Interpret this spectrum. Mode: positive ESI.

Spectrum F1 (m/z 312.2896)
312.2893 | 100 (precursor); 267.1264 | 8; 81.0705 | 6 (C6H9+); 95.0860 | 6 (C7H11+); 99.0445 | 6 (C5H7O2+); 211.0751 | 6; 131.0491 | 5; 253.1223 | 5; 125.0961 | 5; 107.0859 | 5 (C8H11+); 93.0703 | 4 (C7H9+); 253.2158 | 4 (C16H29O2+ loss of C3H9N); 123.0808 | 4; 121.1013 | 4; 282.2425 | 4 (C17H32NO2+ loss of C2H6); 254.2163 | 4; 111.0806 | 4 (C7H11O+); 295.1317 | 3; 109.1016 | 3 (C8H13+); 123.1169 | 3 (C9H15+); 237.0904 | 3; 253.0853 | 3; 109.0650 | 3 (C7H9O+); 85.0654 | 3 (C5H9O+); 83.0496 | 3 (C5H7O+); 119.0855 | 3 (C9H11+); 151.0409 | 3; 132.0571 | 3; 99.0808 | 3 (C6H11O+); 125.0598 | 3 (C7H9O2+); 135.1167 | 3 (C10H15+); 151.1120 | 3 (C10H15O+); 83.0862 | 2 (C6H11+); 97.0655 | 2 (C6H9O+); 259.1694 | 2; 133.1012 | 2 (C10H13+)
-> Tentative composition C19H38NO2+. Retention time: 3.6 min.

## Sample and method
Study organism: Bike
Acquired on: Q Exactive
Study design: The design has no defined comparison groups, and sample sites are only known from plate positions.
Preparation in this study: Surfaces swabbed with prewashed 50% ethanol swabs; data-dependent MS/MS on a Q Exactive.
Setting: bike and helmet surfaces
Extract: 50% ethanol swab
Material: swab of bike, helmet or lock surface
Title: Wide MS Course Human Habitat Group 1
